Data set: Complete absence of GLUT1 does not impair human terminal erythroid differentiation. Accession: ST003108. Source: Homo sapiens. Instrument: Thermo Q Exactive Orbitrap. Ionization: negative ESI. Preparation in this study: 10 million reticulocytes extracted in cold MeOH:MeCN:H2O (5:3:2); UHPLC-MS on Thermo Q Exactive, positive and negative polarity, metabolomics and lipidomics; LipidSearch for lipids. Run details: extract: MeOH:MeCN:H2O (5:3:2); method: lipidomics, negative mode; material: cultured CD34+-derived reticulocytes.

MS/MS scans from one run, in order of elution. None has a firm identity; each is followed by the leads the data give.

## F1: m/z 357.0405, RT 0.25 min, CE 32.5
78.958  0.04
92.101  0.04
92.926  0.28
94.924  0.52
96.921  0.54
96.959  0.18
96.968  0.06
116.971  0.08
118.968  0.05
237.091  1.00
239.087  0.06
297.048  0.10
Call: Reads as inorganic or metal-containing ion. (p = 0.65) The spectrum may be mixed.

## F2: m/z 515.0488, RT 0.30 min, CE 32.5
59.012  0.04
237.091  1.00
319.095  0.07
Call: Ranked ion formulas (unconfirmed): C25H15N4O5S2-, score 0.08.

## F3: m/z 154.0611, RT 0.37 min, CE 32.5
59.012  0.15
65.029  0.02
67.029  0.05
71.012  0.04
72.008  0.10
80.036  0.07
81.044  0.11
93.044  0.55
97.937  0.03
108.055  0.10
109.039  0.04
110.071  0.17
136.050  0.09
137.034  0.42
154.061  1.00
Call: Neutral losses: NH3 to 137.034, H2O to 136.050, CO2 to 110.071, CH2O2 to 108.055.

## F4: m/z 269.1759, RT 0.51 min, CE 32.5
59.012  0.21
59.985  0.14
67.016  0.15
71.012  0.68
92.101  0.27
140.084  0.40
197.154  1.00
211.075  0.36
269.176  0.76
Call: Ion formula C15H25O4-; adduct and structure open.

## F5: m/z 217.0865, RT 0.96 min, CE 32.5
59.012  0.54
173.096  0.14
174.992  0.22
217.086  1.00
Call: No annotation. The spectrum may be mixed.

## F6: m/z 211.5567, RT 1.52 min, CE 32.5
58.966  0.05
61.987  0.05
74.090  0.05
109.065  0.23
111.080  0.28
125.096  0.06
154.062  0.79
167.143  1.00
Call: No confident match or formula.

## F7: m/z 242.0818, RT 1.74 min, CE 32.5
197.061  0.02 = C13H9O2-
212.084  0.01
227.058  0.33 = C13H9NO3-•
242.082  1.00 = C14H12NO3- precursor
Call: Ion formula probably C14H12NO3-. (p = 0.66)

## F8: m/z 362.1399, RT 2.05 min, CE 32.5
109.000  0.07
129.868  0.10
227.057  0.16
231.738  0.07
242.082  0.68 = C14H12NO3-
283.076  0.09
362.140  1.00 = C22H20NO4- precursor
Call: Ion formula probably C22H20NO4-. (p = 0.58)
